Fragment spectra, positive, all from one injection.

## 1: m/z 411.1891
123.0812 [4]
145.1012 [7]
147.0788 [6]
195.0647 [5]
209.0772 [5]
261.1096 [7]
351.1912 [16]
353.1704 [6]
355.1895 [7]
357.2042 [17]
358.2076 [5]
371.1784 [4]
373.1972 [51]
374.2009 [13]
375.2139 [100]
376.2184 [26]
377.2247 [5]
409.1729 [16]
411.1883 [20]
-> Tentative composition C20H33ClNaO5+. Elutes at 5.8 min.

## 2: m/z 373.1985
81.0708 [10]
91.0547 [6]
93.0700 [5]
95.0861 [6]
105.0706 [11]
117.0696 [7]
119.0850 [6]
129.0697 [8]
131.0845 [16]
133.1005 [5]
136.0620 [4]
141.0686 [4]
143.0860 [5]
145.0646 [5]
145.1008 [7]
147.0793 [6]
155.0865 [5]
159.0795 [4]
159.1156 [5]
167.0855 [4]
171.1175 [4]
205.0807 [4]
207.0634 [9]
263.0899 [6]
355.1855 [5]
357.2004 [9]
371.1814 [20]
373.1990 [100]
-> Likely formula C20H30O5 ([M+Na]+, ion C20H30NaO5+). Estimated probability 0.97. Elutes at 5.9 min.
Peak formulas, by exact mass: 81.0708 C6H9+; 91.0547 C7H7+; 93.0700 C7H9+; 95.0861 C7H11+; 105.0706 C8H9+; 117.0696 C9H9+; 119.0850 C9H11+; 129.0697 C10H9+; 133.1005 C10H13+; 143.0860 C11H11+; 145.0646 C10H9O+; 145.1008 C11H13+; 155.0865 C12H11+; 167.0855 C13H11+; 171.1175 C13H15+; 207.0634 C9H12NaO4+; 263.0899 C12H16NaO5+; 373.1990 C20H30NaO5+ precursor

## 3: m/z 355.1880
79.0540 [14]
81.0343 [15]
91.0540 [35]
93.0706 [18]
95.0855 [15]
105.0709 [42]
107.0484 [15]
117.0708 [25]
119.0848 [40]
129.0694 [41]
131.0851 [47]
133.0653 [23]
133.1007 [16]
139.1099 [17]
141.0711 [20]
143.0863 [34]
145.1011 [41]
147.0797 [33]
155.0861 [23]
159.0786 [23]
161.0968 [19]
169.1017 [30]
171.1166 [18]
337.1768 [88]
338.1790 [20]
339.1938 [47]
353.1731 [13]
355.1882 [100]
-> Likely formula C20H28O4 ([M+Na]+, ion C20H28NaO4+). Estimated probability 0.78. Elutes at 5.9 min.
Peak formulas, by exact mass: 79.0540 C6H7+; 81.0343 C5H5O+; 91.0540 C7H7+; 93.0706 C7H9+; 95.0855 C7H11+; 105.0709 C8H9+; 107.0484 C7H7O+; 117.0708 C9H9+; 119.0848 C9H11+; 129.0694 C10H9+; 131.0851 C10H11+; 133.0653 C9H9O+; 133.1007 C10H13+; 139.1099 C7H16NaO+; 141.0711 C11H9+; 143.0863 C11H11+; 145.1011 C11H13+; 147.0797 C10H11O+; 155.0861 C12H11+; 159.0786 C9H12NaO+; 161.0968 C11H13O+; 169.1017 C13H13+; 171.1166 C13H15+; 337.1768 C20H26NaO3+ (H2O lost); 355.1882 C20H28NaO4+ precursor

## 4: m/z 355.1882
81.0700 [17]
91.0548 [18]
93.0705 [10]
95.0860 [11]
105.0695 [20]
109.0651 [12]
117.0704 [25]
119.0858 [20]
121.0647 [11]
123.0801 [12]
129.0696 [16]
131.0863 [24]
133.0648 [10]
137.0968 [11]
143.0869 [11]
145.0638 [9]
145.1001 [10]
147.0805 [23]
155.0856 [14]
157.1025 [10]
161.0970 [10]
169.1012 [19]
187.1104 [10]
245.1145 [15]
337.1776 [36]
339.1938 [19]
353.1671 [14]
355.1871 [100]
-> Likely formula C20H28O4 ([M+Na]+, ion C20H28NaO4+). Estimated probability 0.77. Elutes at 5.9 min.
Peak formulas, by exact mass: 81.0700 C6H9+; 91.0548 C7H7+; 93.0705 C7H9+; 95.0860 C7H11+; 105.0695 C8H9+; 109.0651 C7H9O+; 117.0704 C9H9+; 119.0858 C9H11+; 121.0647 C8H9O+; 123.0801 C8H11O+; 129.0696 C10H9+; 131.0863 C10H11+; 133.0648 C9H9O+; 137.0968 C9H13O+; 147.0805 C10H11O+; 155.0856 C12H11+; 161.0970 C11H13O+; 169.1012 C13H13+; 187.1104 C11H16NaO+; 245.1145 C13H18NaO3+; 337.1776 C20H26NaO3+ (H2O lost); 355.1871 C20H28NaO4+ precursor

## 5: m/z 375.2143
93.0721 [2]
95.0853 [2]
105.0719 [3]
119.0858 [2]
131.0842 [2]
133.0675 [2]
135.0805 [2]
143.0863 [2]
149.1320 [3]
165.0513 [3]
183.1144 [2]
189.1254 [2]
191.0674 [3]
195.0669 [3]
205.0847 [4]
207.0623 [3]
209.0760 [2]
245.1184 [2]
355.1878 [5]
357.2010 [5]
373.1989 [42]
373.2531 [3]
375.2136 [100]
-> Ion formula C20H32NaO5+; adduct and structure open. Elutes at 5.9 min.

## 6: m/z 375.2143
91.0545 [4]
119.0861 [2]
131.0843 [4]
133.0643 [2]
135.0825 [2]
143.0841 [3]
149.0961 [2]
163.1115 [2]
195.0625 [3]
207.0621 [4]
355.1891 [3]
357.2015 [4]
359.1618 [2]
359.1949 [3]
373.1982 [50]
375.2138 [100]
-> Ion formula C20H32NaO5+; adduct and structure open. Elutes at 5.9 min.

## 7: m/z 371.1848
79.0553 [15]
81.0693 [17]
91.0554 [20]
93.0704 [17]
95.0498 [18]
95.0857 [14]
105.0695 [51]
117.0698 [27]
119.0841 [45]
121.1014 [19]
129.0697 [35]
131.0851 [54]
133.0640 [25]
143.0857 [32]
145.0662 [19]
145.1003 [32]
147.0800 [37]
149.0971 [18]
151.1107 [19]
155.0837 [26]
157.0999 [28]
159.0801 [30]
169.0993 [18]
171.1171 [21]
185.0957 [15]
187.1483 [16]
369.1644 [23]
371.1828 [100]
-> Fragments with one fitting formula: 171.1171 C13H15+, 143.0857 C11H11+, 131.0851 C10H11+, 129.0697 C10H9+, 121.1014 C9H13+, 117.0698 C9H9+, 105.0695 C8H9+, 95.0857 C7H11+, 95.0498 C6H7O+, 93.0704 C7H9+, 81.0693 C6H9+. Elutes at 5.9 min.

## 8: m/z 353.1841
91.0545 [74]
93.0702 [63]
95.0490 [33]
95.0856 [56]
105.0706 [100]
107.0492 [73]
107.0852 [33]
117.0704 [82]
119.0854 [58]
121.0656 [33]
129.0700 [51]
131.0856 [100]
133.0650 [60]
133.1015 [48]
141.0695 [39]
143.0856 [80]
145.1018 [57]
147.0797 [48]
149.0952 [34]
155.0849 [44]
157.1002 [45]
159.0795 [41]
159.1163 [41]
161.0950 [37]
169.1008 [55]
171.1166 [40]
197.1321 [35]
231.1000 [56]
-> Fragments with one fitting formula: 171.1166 C13H15+, 169.1008 C13H13+, 145.1018 C11H13+, 143.0856 C11H11+, 141.0695 C11H9+, 133.1015 C10H13+, 131.0856 C10H11+, 129.0700 C10H9+, 121.0656 C8H9O+, 119.0854 C9H11+, 117.0704 C9H9+, 107.0852 C8H11+, 107.0492 C7H7O+, 105.0706 C8H9+, 95.0856 C7H11+, 93.0702 C7H9+, 91.0545 C7H7+. Commonly read as 91.0545 (benzyl or tropylium), though other structures fit. Elutes at 6.0 min.

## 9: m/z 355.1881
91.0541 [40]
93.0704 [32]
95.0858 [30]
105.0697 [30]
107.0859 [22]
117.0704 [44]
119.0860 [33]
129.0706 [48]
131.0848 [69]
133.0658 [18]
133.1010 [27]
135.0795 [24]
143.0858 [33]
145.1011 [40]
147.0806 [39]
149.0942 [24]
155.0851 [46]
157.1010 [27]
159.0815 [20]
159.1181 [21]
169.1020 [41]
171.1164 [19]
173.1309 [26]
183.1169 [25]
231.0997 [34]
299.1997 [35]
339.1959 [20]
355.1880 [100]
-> Likely formula C20H28O4 ([M+Na]+, ion C20H28NaO4+). Estimated probability 0.78. Elutes at 6.1 min.
Peak formulas, by exact mass: 91.0541 C7H7+; 93.0704 C7H9+; 95.0858 C7H11+; 105.0697 C8H9+; 107.0859 C8H11+; 117.0704 C9H9+; 119.0860 C9H11+; 129.0706 C10H9+; 131.0848 C10H11+; 133.0658 C9H9O+; 133.1010 C10H13+; 143.0858 C11H11+; 145.1011 C11H13+; 147.0806 C10H11O+; 149.0942 C8H14NaO+; 155.0851 C12H11+; 157.1010 C12H13+; 159.0815 C11H11O+; 169.1020 C13H13+; 171.1164 C13H15+; 183.1169 C14H15+; 231.0997 C12H16NaO3+; 355.1880 C20H28NaO4+ precursor

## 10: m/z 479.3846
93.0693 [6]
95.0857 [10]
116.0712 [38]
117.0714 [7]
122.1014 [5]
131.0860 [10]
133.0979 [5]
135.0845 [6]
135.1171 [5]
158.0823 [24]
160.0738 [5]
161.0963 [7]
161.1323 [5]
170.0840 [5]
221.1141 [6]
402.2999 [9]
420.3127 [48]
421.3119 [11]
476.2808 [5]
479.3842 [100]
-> Tentative composition C28H51N2O4+. A better scan would help confirm this. Estimated probability 0.86. Elutes at 6.1 min.
Peak formulas, by exact mass: 93.0693 C7H9+; 95.0857 C7H11+; 116.0712 C5H10NO2+; 131.0860 C10H11+; 133.0979 C5H13N2O2+; 135.1171 C10H15+; 158.0823 C7H12NO3+; 161.0963 C11H13O+; 161.1323 C12H17+; 170.0840 C11H10N2+•; 402.2999 C25H40NO3+ (C3H11NO lost); 420.3127 C25H42NO4+ (C3H9N lost); 479.3842 C28H51N2O4+ precursor

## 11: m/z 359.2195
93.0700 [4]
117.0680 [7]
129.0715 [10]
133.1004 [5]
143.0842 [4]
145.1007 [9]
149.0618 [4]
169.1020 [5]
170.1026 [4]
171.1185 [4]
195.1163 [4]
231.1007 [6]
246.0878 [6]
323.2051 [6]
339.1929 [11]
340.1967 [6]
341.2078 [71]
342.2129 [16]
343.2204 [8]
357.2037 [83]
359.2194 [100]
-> Likely formula C20H32O4 ([M+Na]+, ion C20H32NaO4+). Elutes at 6.1 min.

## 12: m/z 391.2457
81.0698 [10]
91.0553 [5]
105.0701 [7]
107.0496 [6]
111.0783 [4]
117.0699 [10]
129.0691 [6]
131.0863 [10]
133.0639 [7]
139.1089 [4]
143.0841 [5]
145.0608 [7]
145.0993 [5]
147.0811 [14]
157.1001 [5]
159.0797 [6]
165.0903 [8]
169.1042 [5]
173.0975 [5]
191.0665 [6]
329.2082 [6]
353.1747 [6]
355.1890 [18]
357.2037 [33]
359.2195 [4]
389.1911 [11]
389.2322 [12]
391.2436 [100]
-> Precursor loses CH4O to 359.2195. Fragments with one fitting formula: 145.0608 C5H9N2O3+, 131.0863 C10H11+, 117.0699 C9H9+, 107.0496 C7H7O+, 105.0701 C8H9+, 81.0698 C6H9+. Elutes at 6.1 min.

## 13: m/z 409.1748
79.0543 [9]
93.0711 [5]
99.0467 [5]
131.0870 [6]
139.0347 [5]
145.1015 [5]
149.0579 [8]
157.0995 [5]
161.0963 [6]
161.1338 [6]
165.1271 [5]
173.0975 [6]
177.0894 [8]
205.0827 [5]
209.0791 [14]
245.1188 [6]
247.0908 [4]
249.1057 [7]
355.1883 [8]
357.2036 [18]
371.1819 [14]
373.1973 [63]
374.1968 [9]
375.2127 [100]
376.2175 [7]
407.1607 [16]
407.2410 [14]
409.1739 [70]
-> Fragments with one fitting formula: 145.1015 C11H13+, 79.0543 C6H7+. Elutes at 6.1 min.

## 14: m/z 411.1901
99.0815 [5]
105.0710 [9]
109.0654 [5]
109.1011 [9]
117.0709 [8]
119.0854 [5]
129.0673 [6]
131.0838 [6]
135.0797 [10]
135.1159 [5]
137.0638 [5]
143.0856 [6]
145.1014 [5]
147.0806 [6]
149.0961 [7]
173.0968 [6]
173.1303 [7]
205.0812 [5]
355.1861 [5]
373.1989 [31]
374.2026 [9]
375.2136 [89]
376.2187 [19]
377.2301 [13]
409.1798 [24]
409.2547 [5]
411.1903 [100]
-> Tentative composition C20H33ClNaO5+. Another ion of the same compound would help confirm this. Estimated probability 0.69. Elutes at 6.3 min.
Peak formulas, by exact mass: 99.0815 C6H11O+; 105.0710 C8H9+; 109.0654 C7H9O+; 109.1011 C8H13+; 117.0709 C9H9+; 119.0854 C9H11+; 135.0797 C9H11O+; 143.0856 C11H11+; 145.1014 C11H13+; 147.0806 C10H11O+; 149.0961 C10H13O+; 173.0968 C12H13O+; 375.2136 C20H32NaO5+ (HCl lost); 411.1903 C20H33ClNaO5+ precursor

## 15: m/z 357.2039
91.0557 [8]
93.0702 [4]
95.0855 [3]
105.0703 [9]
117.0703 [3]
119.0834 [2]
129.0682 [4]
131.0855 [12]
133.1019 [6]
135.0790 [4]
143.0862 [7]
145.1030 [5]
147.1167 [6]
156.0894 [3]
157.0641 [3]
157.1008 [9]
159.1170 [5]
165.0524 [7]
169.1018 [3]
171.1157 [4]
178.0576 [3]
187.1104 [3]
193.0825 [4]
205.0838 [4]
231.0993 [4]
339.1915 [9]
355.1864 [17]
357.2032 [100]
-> Tentative composition C20H30NaO4+. Estimated probability 0.57. Elutes at 6.3 min.
Peak formulas, by exact mass: 93.0702 C7H9+; 95.0855 C7H11+; 105.0703 C8H9+; 117.0703 C9H9+; 131.0855 C10H11+; 133.1019 C10H13+; 135.0790 C7H12NaO+; 143.0862 C11H11+; 147.1167 C11H15+; 157.0641 C11H9O+; 157.1008 C12H13+; 159.1170 C12H15+; 165.0524 C7H10NaO3+; 169.1018 C13H13+; 187.1104 C11H16NaO+; 205.0838 C10H14NaO3+; 231.0993 C12H16NaO3+; 357.2032 C20H30NaO4+ precursor

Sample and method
Sample origin: Gracilaria
Acquired on: maXis
Preparation in this study: 50% methanol/water extracts of dried seaweed; LC-MS/MS on a Bruker maXis qTOF.
Study design: Untargeted LC-MS/MS profiling of extracts from different seaweed species collected in Hawaii. The design compares species; there are no interventions.
Material: seaweed thallus
Extract: 50% methanol/water
Project: Macroalgae samples from Kona, HI
Tags: seaweed, macroalgae
MassIVE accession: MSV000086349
